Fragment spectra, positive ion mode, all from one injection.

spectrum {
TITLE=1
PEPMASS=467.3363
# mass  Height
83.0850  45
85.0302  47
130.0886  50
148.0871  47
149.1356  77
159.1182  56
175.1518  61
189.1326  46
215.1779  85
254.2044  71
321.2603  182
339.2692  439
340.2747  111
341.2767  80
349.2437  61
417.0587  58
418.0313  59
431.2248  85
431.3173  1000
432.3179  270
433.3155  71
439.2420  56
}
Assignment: Likely formula C27H46O6 ([M+H]+, ion C27H47O6+). RT = 4.9 min

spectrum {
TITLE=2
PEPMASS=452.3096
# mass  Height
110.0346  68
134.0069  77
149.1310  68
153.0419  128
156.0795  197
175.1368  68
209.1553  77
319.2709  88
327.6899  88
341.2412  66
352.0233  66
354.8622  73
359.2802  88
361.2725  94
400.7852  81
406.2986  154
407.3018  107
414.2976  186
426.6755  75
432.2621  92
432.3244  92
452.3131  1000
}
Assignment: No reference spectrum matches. No formula scored well. By mass alone: 110.0346 C4H4N3O+. RT = 4.7 min

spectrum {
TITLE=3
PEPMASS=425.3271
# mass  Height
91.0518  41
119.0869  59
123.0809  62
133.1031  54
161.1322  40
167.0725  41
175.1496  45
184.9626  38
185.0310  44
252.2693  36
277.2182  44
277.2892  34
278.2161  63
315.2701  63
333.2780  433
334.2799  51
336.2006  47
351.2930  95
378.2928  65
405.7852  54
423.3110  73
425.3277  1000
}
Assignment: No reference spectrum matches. No formula scored well. By mass alone: 161.1322 C12H17+. RT = 7.4 min

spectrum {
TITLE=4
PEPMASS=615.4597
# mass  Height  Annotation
104.1077  110
140.0685  206
154.9269  56
261.9591  52
272.1127  82
272.9406  69
286.0688  62
287.9989  54
290.9310  52
319.1860  92  C17H28NaO4+
319.2263  1000  C20H31O3+
320.2284  129
325.1805  52
353.1954  92  C19H29O6+
406.2170  77
527.7547  58
531.3209  58
533.7132  62
555.0459  69
571.9910  56
575.2350  86
598.8020  54
}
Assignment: Best ion formula, uncertain: C36H64NaO6+. Another ion of the same compound would help confirm this. (p = 0.64). RT = 6.2 min

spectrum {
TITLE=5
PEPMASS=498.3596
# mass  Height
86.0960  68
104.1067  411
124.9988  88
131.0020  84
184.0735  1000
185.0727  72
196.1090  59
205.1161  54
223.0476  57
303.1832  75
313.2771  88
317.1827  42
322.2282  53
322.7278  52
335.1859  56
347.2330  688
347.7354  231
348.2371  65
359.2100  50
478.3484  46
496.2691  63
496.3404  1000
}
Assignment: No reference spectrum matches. No formula scored well. By mass alone: 104.1067 C5H14NO+, 86.0960 C5H12N+. Possible markers: 104.1067 (choline). RT = 6.4 min

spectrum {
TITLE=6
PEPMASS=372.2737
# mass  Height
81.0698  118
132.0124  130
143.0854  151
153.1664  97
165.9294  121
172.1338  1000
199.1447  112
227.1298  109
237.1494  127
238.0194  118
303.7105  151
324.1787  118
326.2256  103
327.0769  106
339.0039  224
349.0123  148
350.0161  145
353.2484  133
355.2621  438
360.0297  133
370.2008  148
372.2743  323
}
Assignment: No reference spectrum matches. No formula scored well. By mass alone: 143.0854 C11H11+, 81.0698 C6H9+. RT = 4.2 min

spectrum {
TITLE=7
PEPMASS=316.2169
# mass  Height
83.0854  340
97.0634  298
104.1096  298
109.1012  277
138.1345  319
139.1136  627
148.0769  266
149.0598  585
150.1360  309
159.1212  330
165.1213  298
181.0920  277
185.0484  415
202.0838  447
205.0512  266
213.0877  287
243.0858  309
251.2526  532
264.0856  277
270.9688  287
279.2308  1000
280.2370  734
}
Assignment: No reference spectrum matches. No formula scored well. By mass alone: 109.1012 C8H13+, 83.0854 C6H11+. RT = 6.2 min

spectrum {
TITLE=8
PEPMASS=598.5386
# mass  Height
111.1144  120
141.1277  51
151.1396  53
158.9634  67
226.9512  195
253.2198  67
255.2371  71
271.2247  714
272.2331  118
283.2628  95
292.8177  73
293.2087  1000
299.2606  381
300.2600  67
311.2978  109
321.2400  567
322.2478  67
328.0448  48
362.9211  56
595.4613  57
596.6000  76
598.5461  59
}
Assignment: Best ion formula, uncertain: C36H72NO5+. A better scan would help confirm this. RT = 9.8 min

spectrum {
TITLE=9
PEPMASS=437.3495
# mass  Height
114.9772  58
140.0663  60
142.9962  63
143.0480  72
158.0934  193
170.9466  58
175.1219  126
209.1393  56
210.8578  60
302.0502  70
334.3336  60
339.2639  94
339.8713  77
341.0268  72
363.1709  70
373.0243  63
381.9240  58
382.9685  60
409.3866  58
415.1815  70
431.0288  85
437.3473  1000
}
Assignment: Best ion formula, uncertain: C24H45N4O3+. A better scan would help confirm this. RT = 5.5 min

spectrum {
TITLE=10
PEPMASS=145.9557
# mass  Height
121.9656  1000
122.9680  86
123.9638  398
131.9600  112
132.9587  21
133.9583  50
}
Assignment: Likely inorganic or metal-containing ion. (p = 0.80). RT = 10.3 min

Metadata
Sample origin: Homo sapiens
MS platform: impact
Study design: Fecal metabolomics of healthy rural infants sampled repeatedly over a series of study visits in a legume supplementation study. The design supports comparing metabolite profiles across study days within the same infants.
Run details: extract: ethanol-water (9:1); clinical group: healthy; method: C18 reverse phase, ESI positive, Maxis Impact HD; time: day 18; material: feces
Data set: Malawi Legume Study
Tags: Stool, metabolomics
